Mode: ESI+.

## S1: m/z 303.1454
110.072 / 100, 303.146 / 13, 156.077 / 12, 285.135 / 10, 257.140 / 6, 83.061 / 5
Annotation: [M+H]+ of C15H18N4O3; a weak lead is Histidinyl-Phenylalanine, NC(Cc1cnc[nH]1)C(=O)NC(Cc1ccccc1)C(=O)O or something close to it. Confidence 0.52. tR 0.8 min.
Possible structures for C15H18N4O3 [M+H]+ (probability): Histidinyl-Phenylalanine, NC(Cc1cnc[nH]1)C(=O)NC(Cc1ccccc1)C(=O)O (0.34); Phe-his, NC(Cc1ccccc1)C(=O)NC(Cc1cnc[nH]1)C(=O)O (0.05); none of these (0.61)
Assigned peaks: 83.061: C4H7N2+; 110.072: C5H8N3+ (C10H11NO3 lost); 156.077: C6H10N3O2+ (C9H9NO lost); 257.140: C14H17N4O+ (CH2O2 lost); 303.146: C15H19N4O3+ precursor

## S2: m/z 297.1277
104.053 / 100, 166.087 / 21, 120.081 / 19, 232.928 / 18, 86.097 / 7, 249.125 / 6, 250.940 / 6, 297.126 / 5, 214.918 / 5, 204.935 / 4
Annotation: [M+H]+ of C14H20N2O3S; a weak lead is H-Met-Phe-OH, CSCCC(N)C(=O)NC(Cc1ccccc1)C(=O)O or something close to it. Confidence 0.66. tR 2.8 min.
Possible structures for C14H20N2O3S [M+H]+ (probability): H-Met-Phe-OH, CSCCC(N)C(=O)NC(Cc1ccccc1)C(=O)O (0.66); none of these (0.34)
Assigned peaks: 86.097: C5H12N+; 104.053: C4H10NS+ (C10H11NO3 lost); 120.081: C8H10N+ (C6H11NO3S lost); 166.087: C9H12NO2+ (C5H9NOS lost); 249.125: C13H17N2O3+ (CH4S lost); 297.126: C14H21N2O3S+ precursor

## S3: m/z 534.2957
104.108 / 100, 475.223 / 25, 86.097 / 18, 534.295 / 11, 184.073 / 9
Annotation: Likely the lipid LPC 16:0 (C24H50NO7P, [M+K]+). Confidence 0.82. tR 5.8 min.
Assigned peaks: 86.097: C5H12N+; 104.108: C5H14NO+; 475.223: C21H41KO7P+ (C3H9N lost); 534.295: C24H50KNO7P+ precursor

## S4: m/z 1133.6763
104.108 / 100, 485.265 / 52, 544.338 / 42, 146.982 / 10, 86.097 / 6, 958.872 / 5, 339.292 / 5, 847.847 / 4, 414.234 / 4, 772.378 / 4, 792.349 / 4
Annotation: By mass alone: 104.108 C5H14NO+, 86.097 C5H12N+. tR 6.0 min.

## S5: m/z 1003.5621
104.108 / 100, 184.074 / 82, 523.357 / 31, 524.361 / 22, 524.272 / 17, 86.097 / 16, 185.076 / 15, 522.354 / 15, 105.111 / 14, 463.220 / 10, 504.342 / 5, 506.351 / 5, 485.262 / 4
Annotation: By mass alone: 104.108 C5H14NO+, 86.097 C5H12N+. tR 5.9 min.

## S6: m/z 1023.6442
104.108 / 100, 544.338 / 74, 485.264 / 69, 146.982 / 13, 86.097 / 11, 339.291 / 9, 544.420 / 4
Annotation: By mass alone: 104.108 C5H14NO+, 86.097 C5H12N+. tR 5.9 min.

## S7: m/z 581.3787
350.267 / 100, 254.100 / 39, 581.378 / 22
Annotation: [M+Na]+ of C29H54N2O8; a weak lead is CCCCCCCCCCCCCC(=O)NC(C(=O)OC1OC(CO)C(O)C(O)C1NC(=O)CCC)C(C)C or something close to it. Confidence 0.57. tR 6.5 min.
Possible structures for C29H54N2O8 [M+Na]+ (probability): CCCCCCCCCCCCCC(=O)NC(C(=O)OC1OC(CO)C(O)C(O)C1NC(=O)CCC)C(C)C (0.57); none of these (0.43)
Assigned peaks: 254.100: C10H17NNaO5+; 350.267: C19H37NNaO3+; 581.378: C29H54N2NaO8+ precursor

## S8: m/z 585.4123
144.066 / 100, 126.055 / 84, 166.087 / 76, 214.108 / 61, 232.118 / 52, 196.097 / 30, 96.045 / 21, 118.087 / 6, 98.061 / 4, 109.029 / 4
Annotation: Ion formula probably C31H57N2O8+. Class: Organooxygen compounds. Confidence 0.84. tR 6.7 min.
Possible structures for C31H56N2O8 [M+H]+ (probability): N-Butylglucosamine ester derivative A, CCCCCCCCC=CCCCCCC(=O)NC(C(=O)OC1OC(CO)C(O)C(O)C1NC(=O)CCC)C(C)C (0.30); none of these (0.70)
Assigned peaks: 96.045: C5H6NO+; 98.061: C5H8NO+; 109.029: C6H5O2+; 118.087: C5H12NO2+; 126.055: C6H8NO2+; 144.066: C6H10NO3+; 166.087: C9H12NO2+; 196.097: C10H14NO3+; 214.108: C10H16NO4+; 232.118: C10H18NO5+

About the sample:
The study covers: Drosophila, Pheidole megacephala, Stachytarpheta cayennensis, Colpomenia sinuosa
Mass spectrometer: Q Exactive
Latitude and longitude as deposited: 21.64 N, 158.05 W
Extract: methanol-water (4:1)
Material: insect
Method: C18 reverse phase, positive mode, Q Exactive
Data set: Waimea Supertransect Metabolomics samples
